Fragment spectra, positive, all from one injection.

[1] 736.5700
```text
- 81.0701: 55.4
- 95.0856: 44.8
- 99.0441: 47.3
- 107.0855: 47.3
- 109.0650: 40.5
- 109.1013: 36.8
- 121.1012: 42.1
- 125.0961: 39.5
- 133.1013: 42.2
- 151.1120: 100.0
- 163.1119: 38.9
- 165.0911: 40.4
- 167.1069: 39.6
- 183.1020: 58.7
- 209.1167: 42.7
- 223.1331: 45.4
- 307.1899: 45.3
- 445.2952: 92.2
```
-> Tentative formulas, best first: C43H78NO8+ (score 0.52, explains 93%). If right, neutral C43H77NO8, [M+H]+. Assuming C43H78NO8+: main product ions: 307.1899 C18H27O4+, 223.1331 C13H19O3+, 209.1167 C12H17O3+, 183.1020 C10H15O3+, 167.1069 C10H15O2+, 165.0911 C10H13O2+, 163.1119 C11H15O+, 151.1120 C10H15O+, 109.1013 C8H13+, 109.0650 C7H9O+, 107.0855 C8H11+, 99.0441 C5H7O2+, 95.0856 C7H11+, 81.0701 C6H9+. tR 6.9 min.

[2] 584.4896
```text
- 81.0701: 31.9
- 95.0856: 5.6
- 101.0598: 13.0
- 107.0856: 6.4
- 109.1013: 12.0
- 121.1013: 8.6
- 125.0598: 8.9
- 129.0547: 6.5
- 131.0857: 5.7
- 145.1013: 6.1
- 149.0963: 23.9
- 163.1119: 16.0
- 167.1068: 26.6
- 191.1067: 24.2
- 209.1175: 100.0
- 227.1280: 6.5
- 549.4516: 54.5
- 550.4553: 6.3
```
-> Tentative formulas, best first: C34H66NO6+ (score 0.79, explains 97%). If right, neutral C34H62O6, [M+NH4]+. Assuming C34H66NO6+: fragments: 549.4516 C34H61O5+, 227.1280 C12H19O4+, 209.1175 C12H17O3+, 191.1067 C12H15O2+, 167.1068 C10H15O2+, 163.1119 C11H15O+, 149.0963 C10H13O+, 145.1013 C11H13+, 131.0857 C10H11+, 129.0547 C6H9O3+, 125.0598 C7H9O2+, 109.1013 C8H13+, 107.0856 C8H11+, 101.0598 C5H9O2+, 95.0856 C7H11+, 81.0701 C6H9+. Neutral losses: H2O + NH3 to 549.4516. tR 6.9 min.

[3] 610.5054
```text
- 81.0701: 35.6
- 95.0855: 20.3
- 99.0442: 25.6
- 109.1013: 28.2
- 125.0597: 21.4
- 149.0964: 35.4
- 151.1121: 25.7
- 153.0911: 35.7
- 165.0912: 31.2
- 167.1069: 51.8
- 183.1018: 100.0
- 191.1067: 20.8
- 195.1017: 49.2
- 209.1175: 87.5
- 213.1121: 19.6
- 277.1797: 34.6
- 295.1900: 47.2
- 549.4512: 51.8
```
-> Tentative formulas, best first: C36H68NO6+ (score 0.62, explains 100%). Assuming C36H68NO6+: fragment formulas: 549.4512 C34H61O5+, 295.1900 C17H27O4+, 277.1797 C17H25O3+, 213.1121 C11H17O4+, 209.1175 C12H17O3+, 195.1017 C11H15O3+, 191.1067 C12H15O2+, 183.1018 C10H15O3+, 167.1069 C10H15O2+, 165.0912 C10H13O2+, 153.0911 C9H13O2+, 151.1121 C10H15O+, 149.0964 C10H13O+, 125.0597 C7H9O2+, 109.1013 C8H13+, 99.0442 C5H7O2+, 95.0855 C7H11+, 81.0701 C6H9+. tR 6.9 min.

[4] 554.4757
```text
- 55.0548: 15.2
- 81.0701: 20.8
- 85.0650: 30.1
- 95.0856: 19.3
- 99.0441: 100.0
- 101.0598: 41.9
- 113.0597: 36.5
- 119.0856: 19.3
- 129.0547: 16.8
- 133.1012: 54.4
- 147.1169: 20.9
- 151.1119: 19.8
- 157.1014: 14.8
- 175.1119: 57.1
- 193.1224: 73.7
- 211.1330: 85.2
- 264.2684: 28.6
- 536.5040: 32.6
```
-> Ion formula probably C33H64NO5+. This scan alone may not settle the call. Confidence 0.69. tR 6.9 min.
Peak assignments: m/z 264.2684 C18H34N+ | m/z 211.1330 C12H19O3+ | m/z 193.1224 C12H17O2+ | m/z 175.1119 C12H15O+ | m/z 157.1014 C12H13+ | m/z 151.1119 C10H15O+ | m/z 147.1169 C11H15+ | m/z 129.0547 C6H9O3+ | m/z 119.0856 C9H11+ | m/z 113.0597 C6H9O2+ | m/z 101.0598 C5H9O2+ | m/z 99.0441 C5H7O2+ | m/z 95.0856 C7H11+ | m/z 85.0650 C5H9O+ | m/z 81.0701 C6H9+ | m/z 55.0548 C4H7+
Chance of each structure for C33H63NO5 [M+H]+: Topostin B-553, CCCCCCCCCCCCCC(CC(=O)NCC(=O)O)OC(=O)CCCCCCCCCCCC(C)C: 0.09 | CC(C)CCCCCCCCCCCC(=O)OC(CCCCCCCCCCC(C)C)CC(=O)NCC(=O)O: 0.08 | other: 0.83

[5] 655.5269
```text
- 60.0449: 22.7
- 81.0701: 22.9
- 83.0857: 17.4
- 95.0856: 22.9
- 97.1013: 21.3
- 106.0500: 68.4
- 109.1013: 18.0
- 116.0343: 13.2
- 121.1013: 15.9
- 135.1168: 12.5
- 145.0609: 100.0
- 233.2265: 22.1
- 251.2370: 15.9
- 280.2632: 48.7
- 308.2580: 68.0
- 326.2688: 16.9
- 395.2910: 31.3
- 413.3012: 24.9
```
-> Likely formula C37H70N2O7 ([M+H]+, ion C37H71N2O7+). Confidence 1.00. tR 6.9 min.
Peak assignments: m/z 413.3012 C22H41N2O5+ | m/z 395.2910 C22H39N2O4+ | m/z 326.2688 C19H36NO3+ | m/z 308.2580 C19H34NO2+ | m/z 280.2632 C18H34NO+ | m/z 251.2370 C17H31O+ | m/z 233.2265 C17H29+ | m/z 145.0609 C5H9N2O3+ | m/z 135.1168 C10H15+ | m/z 116.0343 C4H6NO3+ | m/z 109.1013 C8H13+ | m/z 106.0500 C3H8NO3+ | m/z 97.1013 C7H13+ | m/z 95.0856 C7H11+ | m/z 83.0857 C6H11+ | m/z 81.0701 C6H9+ | m/z 60.0449 C2H6NO+
Chance of each structure for C37H70N2O7 [M+H]+: CC(C)CCCCCCCCCCCC(=O)OC(CCCCCCCCCCCC(C)C)CC(=O)NCC(=O)NC(CO)C(=O)O: 0.30 | NAGlySer 15:0/17:0, CCCCCCCCCCCCCCC(=O)OC(CCCCCCCC)CCCCCCCC(=O)NCC(=O)NC(CO)C(=O)O: 0.03 | other: 0.67

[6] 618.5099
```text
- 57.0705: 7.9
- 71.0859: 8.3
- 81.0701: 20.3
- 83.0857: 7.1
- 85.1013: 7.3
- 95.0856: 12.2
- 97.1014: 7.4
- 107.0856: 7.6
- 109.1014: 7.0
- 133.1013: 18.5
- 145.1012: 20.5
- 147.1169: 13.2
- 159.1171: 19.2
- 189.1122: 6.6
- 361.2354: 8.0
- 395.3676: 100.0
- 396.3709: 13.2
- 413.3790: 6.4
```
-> Likely formula C38H64O5 ([M+NH4]+, ion C38H68NO5+). Confidence 0.78. tR 6.9 min.
Peak assignments: m/z 413.3790 C29H49O+ | m/z 395.3676 C29H47+ | m/z 189.1122 C9H17O4+ | m/z 159.1171 C12H15+ | m/z 147.1169 C11H15+ | m/z 145.1012 C11H13+ | m/z 109.1014 C8H13+ | m/z 107.0856 C8H11+ | m/z 97.1014 C7H13+ | m/z 95.0856 C7H11+ | m/z 85.1013 C6H13+ | m/z 83.0857 C6H11+ | m/z 81.0701 C6H9+ | m/z 71.0859 C5H11+ | m/z 57.0705 C4H9+

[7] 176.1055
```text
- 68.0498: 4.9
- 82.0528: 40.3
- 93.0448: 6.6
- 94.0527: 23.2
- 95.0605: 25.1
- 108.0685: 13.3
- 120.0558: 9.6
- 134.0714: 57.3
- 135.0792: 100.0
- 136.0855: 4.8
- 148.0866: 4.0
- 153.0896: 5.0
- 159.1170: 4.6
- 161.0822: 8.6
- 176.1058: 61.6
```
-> Fragments with one fitting formula: 134.0714 C7H8N3+. tR 6.9 min.

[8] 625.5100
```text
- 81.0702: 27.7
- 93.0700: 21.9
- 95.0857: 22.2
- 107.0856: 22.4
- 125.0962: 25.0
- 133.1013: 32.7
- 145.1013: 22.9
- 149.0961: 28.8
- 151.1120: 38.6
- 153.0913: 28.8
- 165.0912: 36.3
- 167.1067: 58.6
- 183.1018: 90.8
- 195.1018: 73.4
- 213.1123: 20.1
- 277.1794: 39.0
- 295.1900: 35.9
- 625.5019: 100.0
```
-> Fragments with one fitting formula: 151.1120 C10H15O+, 145.1013 C11H13+, 107.0856 C8H11+, 95.0857 C7H11+, 93.0700 C7H9+, 81.0702 C6H9+. tR 6.9 min.

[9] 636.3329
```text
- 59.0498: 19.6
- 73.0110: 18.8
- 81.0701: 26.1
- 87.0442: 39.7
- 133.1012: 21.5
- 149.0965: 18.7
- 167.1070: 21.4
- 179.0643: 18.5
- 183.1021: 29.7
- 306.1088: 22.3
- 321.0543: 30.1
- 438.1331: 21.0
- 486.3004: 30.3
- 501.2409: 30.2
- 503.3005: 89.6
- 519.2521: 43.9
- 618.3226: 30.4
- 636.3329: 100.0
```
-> Neutral losses: H2O to 618.3226. Fragments with one fitting formula: 149.0965 C10H13O+, 87.0442 C4H7O2+, 81.0701 C6H9+, 59.0498 C3H7O+. tR 6.9 min.

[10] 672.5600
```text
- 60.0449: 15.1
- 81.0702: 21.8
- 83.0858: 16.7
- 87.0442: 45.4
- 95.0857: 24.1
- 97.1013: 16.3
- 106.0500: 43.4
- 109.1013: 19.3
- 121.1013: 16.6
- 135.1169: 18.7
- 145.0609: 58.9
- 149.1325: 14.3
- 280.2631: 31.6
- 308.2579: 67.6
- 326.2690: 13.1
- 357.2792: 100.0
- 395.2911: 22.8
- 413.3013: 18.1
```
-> Ion formula probably C42H74NO5+. This scan alone may not settle the call. Confidence 0.82. tR 6.9 min.
Peak assignments: m/z 357.2792 C24H37O2+ | m/z 326.2690 C19H36NO3+ | m/z 308.2579 C19H34NO2+ | m/z 280.2631 C18H34NO+ | m/z 149.1325 C11H17+ | m/z 135.1169 C10H15+ | m/z 109.1013 C8H13+ | m/z 97.1013 C7H13+ | m/z 95.0857 C7H11+ | m/z 87.0442 C4H7O2+ | m/z 83.0858 C6H11+ | m/z 81.0702 C6H9+

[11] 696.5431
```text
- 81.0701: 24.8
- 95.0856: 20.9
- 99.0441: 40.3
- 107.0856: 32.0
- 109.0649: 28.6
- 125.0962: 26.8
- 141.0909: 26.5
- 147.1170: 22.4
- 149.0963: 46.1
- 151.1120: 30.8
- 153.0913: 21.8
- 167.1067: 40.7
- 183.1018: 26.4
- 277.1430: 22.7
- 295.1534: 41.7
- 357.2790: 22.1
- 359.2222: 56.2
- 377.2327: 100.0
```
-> Tentative formulas, best first: C40H74NO8+ (score 0.30, explains 100%). Fragments with one fitting formula: 151.1120 C10H15O+, 149.0963 C10H13O+, 147.1170 C11H15+, 109.0649 C7H9O+, 107.0856 C8H11+, 99.0441 C5H7O2+, 95.0856 C7H11+, 81.0701 C6H9+. tR 6.9 min.

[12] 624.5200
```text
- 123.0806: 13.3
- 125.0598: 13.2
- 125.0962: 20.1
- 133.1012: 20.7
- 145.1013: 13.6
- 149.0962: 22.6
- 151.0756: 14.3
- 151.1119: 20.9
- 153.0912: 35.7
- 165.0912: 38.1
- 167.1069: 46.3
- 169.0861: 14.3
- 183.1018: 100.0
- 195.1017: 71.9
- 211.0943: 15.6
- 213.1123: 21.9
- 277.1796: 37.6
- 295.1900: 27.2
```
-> Ion formula probably C37H70NO6+. Confidence 0.52. tR 6.9 min.
Peak assignments: m/z 295.1900 C17H27O4+ | m/z 277.1796 C17H25O3+ | m/z 213.1123 C11H17O4+ | m/z 195.1017 C11H15O3+ | m/z 183.1018 C10H15O3+ | m/z 169.0861 C9H13O3+ | m/z 167.1069 C10H15O2+ | m/z 165.0912 C10H13O2+ | m/z 153.0912 C9H13O2+ | m/z 151.1119 C10H15O+ | m/z 151.0756 C9H11O2+ | m/z 149.0962 C10H13O+ | m/z 145.1013 C11H13+ | m/z 125.0598 C7H9O2+

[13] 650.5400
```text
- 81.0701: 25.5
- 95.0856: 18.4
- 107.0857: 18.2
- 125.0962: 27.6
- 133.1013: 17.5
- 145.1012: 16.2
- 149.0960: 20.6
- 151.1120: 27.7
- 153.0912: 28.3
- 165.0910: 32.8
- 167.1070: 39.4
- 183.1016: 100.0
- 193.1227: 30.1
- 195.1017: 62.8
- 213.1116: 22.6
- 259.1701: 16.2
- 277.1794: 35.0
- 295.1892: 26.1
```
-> Tentative formulas, best first: C36H76NO6S+ (score 0.09, explains 100%). Fragments with one fitting formula: 151.1120 C10H15O+, 145.1012 C11H13+, 107.0857 C8H11+, 95.0856 C7H11+, 81.0701 C6H9+. tR 6.9 min.

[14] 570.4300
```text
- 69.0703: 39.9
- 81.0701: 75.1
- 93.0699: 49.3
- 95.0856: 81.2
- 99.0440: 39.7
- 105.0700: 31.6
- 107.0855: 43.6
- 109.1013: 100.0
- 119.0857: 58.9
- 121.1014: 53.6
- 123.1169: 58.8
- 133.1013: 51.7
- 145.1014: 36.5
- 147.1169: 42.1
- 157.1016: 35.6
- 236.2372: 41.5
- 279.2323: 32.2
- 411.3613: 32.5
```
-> Tentative formulas, best first: C39H56NO2+ (score 0.71, explains 96%). Assuming C39H56NO2+: fragment formulas: 411.3613 C29H47O+, 279.2323 C18H31O2+, 236.2372 C16H30N+, 157.1016 C12H13+, 147.1169 C11H15+, 145.1014 C11H13+, 123.1169 C9H15+, 119.0857 C9H11+, 109.1013 C8H13+, 107.0855 C8H11+, 105.0700 C8H9+, 99.0440 C5H7O2+, 95.0856 C7H11+, 93.0699 C7H9+, 81.0701 C6H9+, 69.0703 C5H9+. tR 6.9 min.

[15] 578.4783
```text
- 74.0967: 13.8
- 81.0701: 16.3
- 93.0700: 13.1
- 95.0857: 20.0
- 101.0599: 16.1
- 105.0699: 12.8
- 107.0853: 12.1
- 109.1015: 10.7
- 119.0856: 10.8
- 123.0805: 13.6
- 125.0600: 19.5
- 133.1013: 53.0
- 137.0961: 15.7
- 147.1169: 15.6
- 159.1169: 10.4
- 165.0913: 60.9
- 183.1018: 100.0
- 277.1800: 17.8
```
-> Ion formula probably C33H65NNaO5+. Another ion of the same compound would help confirm this. Confidence 0.57. tR 6.9 min.
Peak assignments: m/z 277.1800 C17H25O3+ | m/z 183.1018 C10H15O3+ | m/z 165.0913 C10H13O2+ | m/z 159.1169 C12H15+ | m/z 147.1169 C11H15+ | m/z 137.0961 C9H13O+ | m/z 125.0600 C7H9O2+ | m/z 119.0856 C9H11+ | m/z 109.1015 C8H13+ | m/z 107.0853 C8H11+ | m/z 105.0699 C8H9+ | m/z 101.0599 C5H9O2+ | m/z 95.0857 C7H11+ | m/z 93.0700 C7H9+ | m/z 81.0701 C6H9+ | m/z 74.0967 C4H12N+

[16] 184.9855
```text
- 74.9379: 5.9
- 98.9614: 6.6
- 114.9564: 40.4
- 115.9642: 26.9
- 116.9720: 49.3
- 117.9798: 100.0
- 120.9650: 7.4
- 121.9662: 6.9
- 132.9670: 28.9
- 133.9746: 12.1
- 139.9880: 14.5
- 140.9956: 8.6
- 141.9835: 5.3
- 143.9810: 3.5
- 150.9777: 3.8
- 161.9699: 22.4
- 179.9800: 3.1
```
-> Likely inorganic or metal-containing ion. Confidence 0.80. tR 6.9 min.

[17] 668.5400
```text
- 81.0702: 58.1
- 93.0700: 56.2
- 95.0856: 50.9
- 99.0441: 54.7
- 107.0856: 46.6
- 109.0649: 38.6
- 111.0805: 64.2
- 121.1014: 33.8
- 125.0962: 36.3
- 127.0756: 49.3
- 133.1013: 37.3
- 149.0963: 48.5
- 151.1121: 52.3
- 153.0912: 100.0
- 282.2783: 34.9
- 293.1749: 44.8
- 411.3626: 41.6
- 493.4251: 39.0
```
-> Tentative formulas, best first: C46H70NO2+ (score 0.43, explains 91%). Fragments with one fitting formula: 151.1121 C10H15O+, 149.0963 C10H13O+, 127.0756 C7H11O2+, 111.0805 C7H11O+, 109.0649 C7H9O+, 107.0856 C8H11+, 99.0441 C5H7O2+, 95.0856 C7H11+, 93.0700 C7H9+, 81.0702 C6H9+. tR 7.0 min.

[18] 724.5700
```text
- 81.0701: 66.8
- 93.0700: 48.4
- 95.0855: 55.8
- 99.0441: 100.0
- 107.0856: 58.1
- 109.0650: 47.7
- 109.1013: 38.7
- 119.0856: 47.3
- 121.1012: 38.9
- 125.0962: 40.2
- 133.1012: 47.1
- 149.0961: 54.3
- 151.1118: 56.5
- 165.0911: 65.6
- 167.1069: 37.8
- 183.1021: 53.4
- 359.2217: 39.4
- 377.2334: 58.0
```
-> Tentative formulas, best first: C42H78NO8+ (score 0.55, explains 100%). If right, neutral C42H77NO8, [M+H]+. Assuming C42H78NO8+: peaks explained: 377.2334 C22H33O5+, 359.2217 C22H31O4+, 183.1021 C10H15O3+, 167.1069 C10H15O2+, 165.0911 C10H13O2+, 151.1118 C10H15O+, 149.0961 C10H13O+, 119.0856 C9H11+, 109.1013 C8H13+, 109.0650 C7H9O+, 107.0856 C8H11+, 99.0441 C5H7O2+, 95.0855 C7H11+, 93.0700 C7H9+, 81.0701 C6H9+. tR 7.0 min.

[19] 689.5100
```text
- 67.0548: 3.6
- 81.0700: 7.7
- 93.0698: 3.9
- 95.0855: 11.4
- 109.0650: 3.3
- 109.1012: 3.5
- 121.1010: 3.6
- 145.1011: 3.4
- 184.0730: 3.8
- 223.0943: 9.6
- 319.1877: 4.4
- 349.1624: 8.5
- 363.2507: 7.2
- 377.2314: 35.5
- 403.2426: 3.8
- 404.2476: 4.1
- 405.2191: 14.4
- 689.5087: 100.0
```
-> Fragments with one fitting formula: 145.1011 C11H13+, 109.1012 C8H13+, 109.0650 C7H9O+, 95.0855 C7H11+, 93.0698 C7H9+, 81.0700 C6H9+, 67.0548 C5H7+. tR 7.0 min.

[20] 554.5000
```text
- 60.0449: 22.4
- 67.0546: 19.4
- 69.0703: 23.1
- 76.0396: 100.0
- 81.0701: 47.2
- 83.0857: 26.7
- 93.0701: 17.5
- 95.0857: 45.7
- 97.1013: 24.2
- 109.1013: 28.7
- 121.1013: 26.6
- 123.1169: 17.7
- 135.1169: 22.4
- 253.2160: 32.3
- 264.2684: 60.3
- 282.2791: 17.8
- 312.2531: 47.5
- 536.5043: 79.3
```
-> Fragments with one fitting formula: 135.1169 C10H15+, 123.1169 C9H15+, 109.1013 C8H13+, 97.1013 C7H13+, 95.0857 C7H11+, 93.0701 C7H9+, 83.0857 C6H11+, 81.0701 C6H9+, 76.0396 C2H6NO2+, 69.0703 C5H9+, 67.0546 C5H7+, 60.0449 C2H6NO+. tR 7.0 min.

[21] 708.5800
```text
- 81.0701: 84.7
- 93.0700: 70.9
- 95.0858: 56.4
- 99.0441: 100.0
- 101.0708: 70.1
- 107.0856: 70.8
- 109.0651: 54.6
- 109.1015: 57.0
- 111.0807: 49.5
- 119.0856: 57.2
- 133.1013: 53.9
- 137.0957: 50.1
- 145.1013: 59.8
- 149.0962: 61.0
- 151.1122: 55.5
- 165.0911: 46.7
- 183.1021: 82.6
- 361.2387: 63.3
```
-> Tentative formulas, best first: C42H78NO7+ (score 0.21, explains 95%). Fragments with one fitting formula: 151.1122 C10H15O+, 149.0962 C10H13O+, 145.1013 C11H13+, 119.0856 C9H11+, 111.0807 C7H11O+, 109.1015 C8H13+, 109.0651 C7H9O+, 107.0856 C8H11+, 101.0708 C4H9N2O+, 99.0441 C5H7O2+, 95.0858 C7H11+, 93.0700 C7H9+, 81.0701 C6H9+. tR 7.0 min.

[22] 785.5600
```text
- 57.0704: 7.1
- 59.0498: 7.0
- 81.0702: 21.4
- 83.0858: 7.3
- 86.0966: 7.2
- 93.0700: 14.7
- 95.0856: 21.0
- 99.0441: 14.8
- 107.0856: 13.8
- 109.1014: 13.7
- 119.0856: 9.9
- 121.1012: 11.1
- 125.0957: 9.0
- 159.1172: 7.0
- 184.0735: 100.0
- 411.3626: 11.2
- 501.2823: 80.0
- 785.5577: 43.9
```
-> Fragments with one fitting formula: 159.1172 C12H15+, 119.0856 C9H11+, 109.1014 C8H13+, 107.0856 C8H11+, 99.0441 C5H7O2+, 95.0856 C7H11+, 93.0700 C7H9+, 86.0966 C5H12N+, 83.0858 C6H11+, 81.0702 C6H9+, 59.0498 C3H7O+, 57.0704 C4H9+. tR 7.0 min.

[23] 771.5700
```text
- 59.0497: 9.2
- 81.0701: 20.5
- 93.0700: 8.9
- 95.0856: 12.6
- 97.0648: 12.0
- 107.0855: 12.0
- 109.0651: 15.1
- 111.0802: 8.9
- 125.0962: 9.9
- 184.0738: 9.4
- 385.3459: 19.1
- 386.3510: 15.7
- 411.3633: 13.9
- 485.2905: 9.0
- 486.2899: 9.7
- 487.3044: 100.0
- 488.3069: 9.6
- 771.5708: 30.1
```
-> Fragments with one fitting formula: 109.0651 C7H9O+, 107.0855 C8H11+, 97.0648 C6H9O+, 95.0856 C7H11+, 93.0700 C7H9+, 81.0701 C6H9+, 59.0497 C3H7O+. tR 7.0 min.

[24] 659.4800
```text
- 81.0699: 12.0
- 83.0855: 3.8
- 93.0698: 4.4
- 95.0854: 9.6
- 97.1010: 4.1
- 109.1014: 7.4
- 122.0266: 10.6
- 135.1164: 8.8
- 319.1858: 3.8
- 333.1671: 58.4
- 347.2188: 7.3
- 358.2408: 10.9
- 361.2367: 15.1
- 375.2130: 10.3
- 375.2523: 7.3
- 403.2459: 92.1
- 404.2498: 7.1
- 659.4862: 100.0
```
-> Fragments with one fitting formula: 135.1164 C10H15+, 109.1014 C8H13+, 95.0854 C7H11+, 81.0699 C6H9+. tR 7.0 min.

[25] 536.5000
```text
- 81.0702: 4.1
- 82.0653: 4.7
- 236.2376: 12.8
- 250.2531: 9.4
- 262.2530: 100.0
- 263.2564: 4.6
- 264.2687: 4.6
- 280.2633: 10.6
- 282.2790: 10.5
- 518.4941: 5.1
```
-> Tentatively the lipid Cer 34:2;O2 (C34H65NO3, [M+H]+). Confidence 0.52. tR 7.0 min.
Peak assignments: m/z 518.4941 C34H64NO2+ (H2O lost) | m/z 282.2790 C18H36NO+ | m/z 280.2633 C18H34NO+ | m/z 264.2687 C18H34N+ | m/z 262.2530 C18H32N+ | m/z 250.2531 C17H32N+ | m/z 236.2376 C16H30N+ | m/z 82.0653 C5H8N+ | m/z 81.0702 C6H9+

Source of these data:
Organism or sample type: Homo sapiens
Acquired on: Q Exactive
Study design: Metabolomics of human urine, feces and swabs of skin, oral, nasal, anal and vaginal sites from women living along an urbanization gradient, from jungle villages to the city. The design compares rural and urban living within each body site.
This injection: method: C18 positive ESI, Q Exactive; clinical group: healthy; extract: ethanol-water (9:1); material: feces
Data set: Amerindians UrbanizationGradient
MassIVE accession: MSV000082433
